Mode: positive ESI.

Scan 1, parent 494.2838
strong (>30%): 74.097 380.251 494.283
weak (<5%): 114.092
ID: The ion is C23H41N3NaO7+. This ion alone may not settle the call. Elutes at 4.1 min.

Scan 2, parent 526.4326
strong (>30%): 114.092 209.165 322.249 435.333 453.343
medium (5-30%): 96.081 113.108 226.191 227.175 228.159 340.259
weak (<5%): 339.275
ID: Small ions: 114.092 C6H12NO+, 113.108 C6H13N2+, 96.081 C6H10N+. Elutes at 3.8 min.

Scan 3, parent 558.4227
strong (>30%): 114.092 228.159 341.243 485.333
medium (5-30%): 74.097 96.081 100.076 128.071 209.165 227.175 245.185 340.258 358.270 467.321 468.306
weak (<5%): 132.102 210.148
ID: Small ions: 128.071 C6H10NO2+, 114.092 C6H12NO+, 100.076 C5H10NO+, 96.081 C6H10N+, 74.097 C4H12N+. Elutes at 3.8 min.

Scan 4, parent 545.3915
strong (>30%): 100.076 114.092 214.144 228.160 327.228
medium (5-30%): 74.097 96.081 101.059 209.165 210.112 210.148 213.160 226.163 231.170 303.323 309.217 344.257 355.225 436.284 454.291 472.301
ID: Best ion formula, uncertain: C27H53N4O7+. A better scan would help confirm this. Elutes at 3.9 min.
Peaks: m/z 74.097 C4H12N+; m/z 96.081 C6H10N+; m/z 100.076 C5H10NO+; m/z 101.059 C5H9O2+; m/z 114.092 C6H12NO+; m/z 209.165 C12H21N2O+; m/z 210.112 C11H16NO3+; m/z 213.160 C11H21N2O2+; m/z 214.144 C11H20NO3+; m/z 228.160 C12H22NO3+; m/z 231.170 C11H23N2O3+; m/z 327.228 C17H31N2O4+; m/z 355.225 C18H31N2O5+ (loss of C9H22N2O2)

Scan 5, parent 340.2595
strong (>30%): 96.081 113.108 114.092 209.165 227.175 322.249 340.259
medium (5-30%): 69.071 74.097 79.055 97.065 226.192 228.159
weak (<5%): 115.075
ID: [M+H]+ of C18H33N3O3, probably O=C1CCCCCNC(=O)CCCCCNC(=O)CCCCCN1. Elutes at 3.6 min.
Peaks: m/z 69.071 C5H9+; m/z 74.097 C4H12N+; m/z 79.055 C6H7+; m/z 96.081 C6H10N+; m/z 97.065 C6H9O+; m/z 113.108 C6H13N2+; m/z 114.092 C6H12NO+; m/z 115.075 C6H11O2+; m/z 209.165 C12H21N2O+ (loss of C6H13NO2); m/z 226.192 C12H24N3O+ (loss of C6H10O2); m/z 227.175 C12H23N2O2+ (loss of C6H11NO); m/z 228.159 C12H22NO3+ (loss of C6H12N2); m/z 340.259 precursor
Candidates for C18H33N3O3 [M+H]+, with the chance of each: O=C1CCCCCNC(=O)CCCCCNC(=O)CCCCCN1 (0.75); other (0.25)

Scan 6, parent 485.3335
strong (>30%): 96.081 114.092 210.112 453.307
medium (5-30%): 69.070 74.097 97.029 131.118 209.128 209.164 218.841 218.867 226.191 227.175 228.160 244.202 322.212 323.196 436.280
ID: C24H45N4O6+; most likely C24H44N4O6 as [M+H]+. No structure assigned. A better scan would help confirm this. Elutes at 4.0 min.
Peaks: m/z 69.070 C5H9+; m/z 74.097 C4H12N+; m/z 96.081 C6H10N+; m/z 97.029 C5H5O2+; m/z 114.092 C6H12NO+; m/z 131.118 C6H15N2O+; m/z 209.128 C11H17N2O2+; m/z 210.112 C11H16NO3+; m/z 226.191 C12H24N3O+; m/z 227.175 C12H23N2O2+; m/z 228.160 C12H22NO3+; m/z 244.202 C12H26N3O2+

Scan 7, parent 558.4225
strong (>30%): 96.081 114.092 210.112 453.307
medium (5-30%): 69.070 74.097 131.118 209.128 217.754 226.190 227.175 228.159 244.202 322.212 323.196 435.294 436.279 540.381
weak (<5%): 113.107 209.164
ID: Small ions: 131.118 C6H15N2O+, 114.092 C6H12NO+, 96.081 C6H10N+, 74.097 C4H12N+, 69.070 C5H9+. Elutes at 4.0 min.

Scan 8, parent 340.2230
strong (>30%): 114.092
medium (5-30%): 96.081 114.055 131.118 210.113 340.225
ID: C17H30N3O4+; most likely C17H29N3O4 as [M+H]+. No structure assigned. Elutes at 3.7 min.
Peaks: m/z 96.081 C6H10N+; m/z 114.055 C5H8NO2+; m/z 114.092 C6H12NO+; m/z 131.118 C6H15N2O+; m/z 210.113 C11H16NO3+ (loss of C6H14N2O); m/z 340.225 precursor

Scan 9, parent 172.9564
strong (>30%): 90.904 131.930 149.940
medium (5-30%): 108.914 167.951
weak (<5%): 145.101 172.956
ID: Reads as inorganic or metal-containing ion. Elutes at 4.0 min.

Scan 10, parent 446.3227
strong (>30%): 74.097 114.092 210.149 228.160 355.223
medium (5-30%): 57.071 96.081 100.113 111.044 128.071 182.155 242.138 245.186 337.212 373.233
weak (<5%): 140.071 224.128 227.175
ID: [M+NH4]+ of C22H40N2O6; a weak lead is O=C(O)CCCCCC(=O)NCCCCCCCCNC(=O)CCCCCC(=O)O or something close to it. Elutes at 3.9 min.
Peaks: m/z 57.071 C4H9+; m/z 74.097 C4H12N+; m/z 96.081 C6H10N+; m/z 100.113 C6H14N+; m/z 111.044 C6H7O2+; m/z 114.092 C6H12NO+; m/z 128.071 C6H10NO2+; m/z 140.071 C7H10NO2+; m/z 182.155 C11H20NO+; m/z 210.149 C12H20NO2+; m/z 224.128 C12H18NO3+; m/z 227.175 C12H23N2O2+; m/z 228.160 C12H22NO3+; m/z 245.186 C12H25N2O3+; m/z 373.233 C18H33N2O6+ (loss of C4H11N)

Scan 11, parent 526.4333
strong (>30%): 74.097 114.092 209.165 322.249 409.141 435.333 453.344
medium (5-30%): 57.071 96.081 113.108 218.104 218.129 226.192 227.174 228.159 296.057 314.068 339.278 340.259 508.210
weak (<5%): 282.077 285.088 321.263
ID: Small ions: 114.092 C6H12NO+, 113.108 C6H13N2+, 96.081 C6H10N+, 74.097 C4H12N+. Elutes at 3.9 min.

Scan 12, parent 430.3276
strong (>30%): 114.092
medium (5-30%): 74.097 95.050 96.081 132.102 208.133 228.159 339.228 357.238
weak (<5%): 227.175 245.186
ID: Candidate ion formulas, none certain: C22H44N3O5+ (73% of fragment height). Small ions: 132.102 C6H14NO2+, 114.092 C6H12NO+, 96.081 C6H10N+, 95.050 C6H7O+, 74.097 C4H12N+. Elutes at 3.8 min.

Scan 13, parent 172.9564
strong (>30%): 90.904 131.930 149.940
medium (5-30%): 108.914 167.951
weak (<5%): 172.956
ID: Reads as inorganic or metal-containing ion. Elutes at 3.6 min.

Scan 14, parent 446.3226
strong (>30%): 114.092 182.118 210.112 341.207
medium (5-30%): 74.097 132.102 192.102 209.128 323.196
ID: C22H44N3O6+; most likely C22H40N2O6 as [M+NH4]+. No structure assigned. A better scan would help confirm this. Elutes at 3.7 min.
Peaks: m/z 74.097 C4H12N+; m/z 114.092 C6H12NO+; m/z 132.102 C6H14NO2+; m/z 182.118 C10H16NO2+; m/z 192.102 C11H14NO2+; m/z 209.128 C11H17N2O2+; m/z 210.112 C11H16NO3+
Candidates for C22H40N2O6 [M+NH4]+, with the chance of each: CC(C)(C)OC(=O)CCCCC(=O)NCCCCCC(=O)NCCCCCC(=O)O (in silico) (0.12); other (0.88)

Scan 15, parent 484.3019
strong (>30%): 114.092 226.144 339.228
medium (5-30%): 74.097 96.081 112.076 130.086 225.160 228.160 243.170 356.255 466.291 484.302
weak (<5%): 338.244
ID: Best ion formula, uncertain: C24H42N3O7+. Elutes at 3.9 min.
Peaks: m/z 74.097 C4H12N+; m/z 96.081 C6H10N+; m/z 112.076 C6H10NO+; m/z 114.092 C6H12NO+; m/z 130.086 C6H12NO2+; m/z 225.160 C12H21N2O2+; m/z 226.144 C12H20NO3+; m/z 228.160 C12H22NO3+; m/z 243.170 C12H23N2O3+; m/z 338.244 C18H32N3O3+ (loss of C6H10O4); m/z 339.228 C18H31N2O4+ (loss of C6H11NO3); m/z 356.255 C18H34N3O4+ (loss of C6H8O3); m/z 484.302 precursor

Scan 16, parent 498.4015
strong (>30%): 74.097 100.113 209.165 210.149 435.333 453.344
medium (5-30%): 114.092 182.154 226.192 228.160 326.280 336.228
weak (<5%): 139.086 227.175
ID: Small ions: 114.092 C6H12NO+, 100.113 C6H14N+, 74.097 C4H12N+. Elutes at 4.1 min.

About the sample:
Source given for the study: environmental samples
MS platform: Q Exactive
Study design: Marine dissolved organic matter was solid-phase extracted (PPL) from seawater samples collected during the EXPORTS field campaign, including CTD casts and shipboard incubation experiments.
Method: LC-MS/MS positive mode, Q Exactive
Setting: shipboard incubation experiment
Material: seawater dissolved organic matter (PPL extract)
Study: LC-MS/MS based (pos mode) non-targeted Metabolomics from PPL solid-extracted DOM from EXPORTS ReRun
Keywords: dom, EXPORTS, Marine Metabolomics
MassIVE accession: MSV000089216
